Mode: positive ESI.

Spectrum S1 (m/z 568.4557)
102.092/83[C5H12NO+]  123.117/148[C9H15+]  311.294/220[C20H39O2+]  312.299/41  368.352/999[C23H46NO2+]  369.356/250  394.370/54[C25H48NO2+]  568.457/335[C33H62NO6+ (precursor)]
Interpretation: C33H62NO6+; most likely C33H61NO6 as [M+H]+. No structure assigned. RT = 8.7 min.
Possible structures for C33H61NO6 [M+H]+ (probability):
  0.21 CCCCCCCCCCCCCCCCCC(=O)OCCN1C(C)(C)CC(OC(=O)CCC(=O)O)CC1(C)C (in silico)
  0.79 something else

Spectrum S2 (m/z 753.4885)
133.087/11[C6H13O3+]  184.072/14  279.057/17  295.221/14  323.088/76  339.248/23  357.260/40  367.110/34  383.277/15  401.285/86  402.289/22  445.312/34[C22H46NaO7+]  446.317/14  463.243/12[C20H41NaO8P+]  507.262/12[C20H44O12P+]  570.477/16  751.508/17  753.488/999[C36H75NaO12P+ (precursor)]
Interpretation: Tentative composition C36H75NaO12P+. RT = 8.6 min.
Possible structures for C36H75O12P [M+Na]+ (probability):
  0.16 CCCCCCCCCCOCCOCCOCCOCCOP(=O)(O)OCCOCCOCCOCCOCCCCCCCCCC
  0.84 something else

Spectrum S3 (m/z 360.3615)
91.055/433[C7H7+]  105.034/157  163.077/169  164.079/39  268.299/886[C18H38N+ (C7H8 lost)]  269.304/160  360.362/999[C25H46N+ (precursor)]
Interpretation: Tentatively Cetalkonium, CCCCCCCCCCCCCCCC[N+](C)(C)Cc1ccccc1 or a related isomer (C25H46N, [M]+). RT = 8.3 min.
Possible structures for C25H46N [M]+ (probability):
  0.57 Cetalkonium, CCCCCCCCCCCCCCCC[N+](C)(C)Cc1ccccc1
  0.43 something else

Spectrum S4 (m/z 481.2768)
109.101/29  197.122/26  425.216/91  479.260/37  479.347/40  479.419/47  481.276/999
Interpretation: Ion formula C24H42NaO8+; adduct and structure open. This ion alone may not settle the call. RT = 8.3 min

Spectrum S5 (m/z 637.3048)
147.116/82[C11H15+]  239.046/41  337.023/287  393.086/371[C15H23O8P2+]  394.088/67  469.116/57[C21H27O8P2+]  525.179/310[C25H35O8P2+]  526.182/94  581.242/999[C29H43O8P2+ (C4H8 lost)]  582.245/331  583.248/56  637.305/364[C33H51O8P2+ (precursor)]
Interpretation: Tentative composition C33H51O8P2+. RT = 8.3 min

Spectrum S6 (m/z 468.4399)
85.063/55  98.984/98  102.092/74[C5H12NO+]  123.118/68[C9H15+]  187.037/103  311.295/691[C20H39O2+]  312.295/81  328.321/222[C20H42NO2+]  368.352/999[C23H46NO2+]  369.355/384  413.372/51  465.227/61  465.343/59  466.350/51  466.540/198  468.439/682[C29H58NO3+ (precursor)]
Interpretation: Tentatively CCCCCCCCCCCCCCCCCC(=O)OCCN1C(C)(C)CC(O)CC1(C)C or a related isomer (C29H57NO3, [M+H]+). RT = 8.7 min.
Possible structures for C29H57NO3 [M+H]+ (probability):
  0.60 CCCCCCCCCCCCCCCCCC(=O)OCCN1C(C)(C)CC(O)CC1(C)C
  0.40 something else

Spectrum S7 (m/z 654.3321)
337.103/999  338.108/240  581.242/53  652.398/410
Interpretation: Tentative composition C33H54NO8P2+. The call may need more than this one scan. RT = 8.3 min

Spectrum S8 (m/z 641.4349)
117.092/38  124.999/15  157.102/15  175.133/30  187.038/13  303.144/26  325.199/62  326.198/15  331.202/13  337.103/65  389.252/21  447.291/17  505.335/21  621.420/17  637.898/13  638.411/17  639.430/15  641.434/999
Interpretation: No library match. No formula scored well. Low-mass fragments fit 157.102 C12H13+. RT = 8.6 min

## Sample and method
Organism or sample type: Homo sapiens
Instrument: maXis
Preparation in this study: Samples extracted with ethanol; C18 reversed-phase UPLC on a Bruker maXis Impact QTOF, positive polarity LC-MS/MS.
Material: feces
Clinical group: healthy late preterm infant
Method: C18 RP-UPLC maXis Impact positive mode
Keywords: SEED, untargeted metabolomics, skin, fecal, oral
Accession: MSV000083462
